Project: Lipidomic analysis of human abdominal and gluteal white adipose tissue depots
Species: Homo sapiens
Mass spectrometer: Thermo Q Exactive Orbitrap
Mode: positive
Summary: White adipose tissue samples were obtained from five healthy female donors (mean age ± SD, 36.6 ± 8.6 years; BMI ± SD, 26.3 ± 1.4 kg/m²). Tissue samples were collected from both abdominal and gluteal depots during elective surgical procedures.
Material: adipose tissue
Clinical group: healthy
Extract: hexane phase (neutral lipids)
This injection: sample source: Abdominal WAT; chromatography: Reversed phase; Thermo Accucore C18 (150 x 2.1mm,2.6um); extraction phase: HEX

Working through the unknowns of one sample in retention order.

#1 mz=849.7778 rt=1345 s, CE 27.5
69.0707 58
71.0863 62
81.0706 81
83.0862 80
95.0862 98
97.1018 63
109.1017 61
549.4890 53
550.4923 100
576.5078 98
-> Composition C53H102NO6+; not identified further. Class: Glycerolipids. What was isolated is the M+1 isotope of that ion. (p = 0.98)

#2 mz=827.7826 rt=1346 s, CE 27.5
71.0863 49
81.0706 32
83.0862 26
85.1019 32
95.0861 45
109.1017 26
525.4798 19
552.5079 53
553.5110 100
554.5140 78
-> Small ions: 109.1017 C8H13+, 95.0861 C7H11+, 85.1019 C6H13+, 83.0862 C6H11+, 81.0706 C6H9+, 71.0863 C5H11+. No formula scored well. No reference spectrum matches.

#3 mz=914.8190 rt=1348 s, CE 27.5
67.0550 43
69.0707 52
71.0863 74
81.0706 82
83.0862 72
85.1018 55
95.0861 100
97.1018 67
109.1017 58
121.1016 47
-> Tentative composition C58H108NO6+. (p = 0.80).
Peaks:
109.1017 C8H13+
97.1018 C7H13+
95.0861 C7H11+
85.1018 C6H13+
83.0862 C6H11+
81.0706 C6H9+
71.0863 C5H11+
69.0707 C5H9+
67.0550 C5H7+

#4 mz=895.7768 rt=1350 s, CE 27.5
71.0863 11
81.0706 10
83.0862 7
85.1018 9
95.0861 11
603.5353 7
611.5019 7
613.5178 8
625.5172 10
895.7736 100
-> C56H104NaO6+; most likely C56H104O6 as [M+Na]+. No structure assigned. Class: Glycerolipids. This scan alone may not settle the call. (p = 0.85).
Peaks:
895.7736 C56H104NaO6+ precursor
613.5178 C38H70NaO4+
611.5019 C38H68NaO4+
603.5353 C37H72NaO4+
95.0861 C7H11+
85.1018 C6H13+
83.0862 C6H11+
81.0706 C6H9+
71.0863 C5H11+

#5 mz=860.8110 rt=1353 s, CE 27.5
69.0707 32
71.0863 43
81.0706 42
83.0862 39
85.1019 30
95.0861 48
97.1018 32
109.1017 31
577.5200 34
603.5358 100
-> C55H106NO5+; most likely C55H102O5 as [M+NH4]+. No structure assigned. (p = 0.81).
Peaks:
603.5358 C39H71O4+
577.5200 C37H69O4+
109.1017 C8H13+
97.1018 C7H13+
95.0861 C7H11+
85.1019 C6H13+
83.0862 C6H11+
81.0706 C6H9+
71.0863 C5H11+
69.0707 C5H9+

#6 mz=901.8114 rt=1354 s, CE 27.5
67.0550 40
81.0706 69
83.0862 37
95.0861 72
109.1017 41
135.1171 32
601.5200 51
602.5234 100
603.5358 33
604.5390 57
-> Small ions: 109.1017 C8H13+, 95.0861 C7H11+, 83.0862 C6H11+, 81.0706 C6H9+, 67.0550 C5H7+. No formula scored well. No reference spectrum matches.

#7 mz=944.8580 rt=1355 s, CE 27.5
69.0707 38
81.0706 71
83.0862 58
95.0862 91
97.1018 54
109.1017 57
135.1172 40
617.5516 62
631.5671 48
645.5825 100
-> Tentative composition C60H112NO6+.

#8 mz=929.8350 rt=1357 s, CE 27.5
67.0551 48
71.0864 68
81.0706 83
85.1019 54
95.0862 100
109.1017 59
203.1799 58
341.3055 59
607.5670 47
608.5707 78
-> Tentative composition C59H110NO6+.

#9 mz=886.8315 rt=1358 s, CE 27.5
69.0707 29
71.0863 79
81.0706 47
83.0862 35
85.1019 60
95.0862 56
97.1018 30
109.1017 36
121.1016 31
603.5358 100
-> Small ions: 109.1017 C8H13+, 97.1018 C7H13+, 95.0862 C7H11+, 85.1019 C6H13+, 83.0862 C6H11+, 81.0706 C6H9+, 71.0863 C5H11+, 69.0707 C5H9+. No formula scored well. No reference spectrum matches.

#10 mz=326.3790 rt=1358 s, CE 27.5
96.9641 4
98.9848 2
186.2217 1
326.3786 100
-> Tentative composition C22H48N+.

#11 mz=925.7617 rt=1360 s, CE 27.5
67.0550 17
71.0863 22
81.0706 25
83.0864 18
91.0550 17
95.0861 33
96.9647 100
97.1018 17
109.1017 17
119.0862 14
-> Tentative composition C57H106KO6+. This ion alone may not settle the call. (p = 0.77).
Peaks:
119.0862 C9H11+
109.1017 C8H13+
97.1018 C7H13+
95.0861 C7H11+
91.0550 C7H7+
83.0864 C6H11+
81.0706 C6H9+
71.0863 C5H11+
67.0550 C5H7+

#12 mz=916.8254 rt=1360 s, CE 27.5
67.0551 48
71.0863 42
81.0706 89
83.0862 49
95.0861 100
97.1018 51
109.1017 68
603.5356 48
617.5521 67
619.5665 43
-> Small ions: 109.1017 C8H13+, 97.1018 C7H13+, 95.0861 C7H11+, 83.0862 C6H11+, 81.0706 C6H9+, 71.0863 C5H11+, 67.0551 C5H7+. No formula scored well. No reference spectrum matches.

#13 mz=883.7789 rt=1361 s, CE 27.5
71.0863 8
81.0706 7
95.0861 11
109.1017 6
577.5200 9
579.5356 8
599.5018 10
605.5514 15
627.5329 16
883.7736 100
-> Composition C55H104NaO6+; not identified further. Class: Glycerolipids. (p = 0.96).
Peaks:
883.7736 C55H104NaO6+ precursor
599.5018 C37H68NaO4+
109.1017 C8H13+
95.0861 C7H11+
81.0706 C6H9+
71.0863 C5H11+

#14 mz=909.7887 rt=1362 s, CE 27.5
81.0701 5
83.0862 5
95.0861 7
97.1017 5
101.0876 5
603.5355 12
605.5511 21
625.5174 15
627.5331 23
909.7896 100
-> C57H106NaO6+; most likely C57H106O6 as [M+Na]+. No structure assigned. Class: Glycerolipids. (p = 0.89).
Peaks:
909.7896 C57H106NaO6+ precursor
627.5331 C39H72NaO4+
625.5174 C39H70NaO4+
97.1017 C7H13+
95.0861 C7H11+
83.0862 C6H11+
81.0701 C6H9+

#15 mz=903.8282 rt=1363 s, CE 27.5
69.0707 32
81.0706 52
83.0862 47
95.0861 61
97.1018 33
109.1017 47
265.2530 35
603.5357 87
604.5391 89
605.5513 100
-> Small ions: 109.1017 C8H13+, 97.1018 C7H13+, 95.0861 C7H11+, 83.0862 C6H11+, 81.0706 C6H9+, 69.0707 C5H9+. No formula scored well. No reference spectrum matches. The spectrum may be mixed.
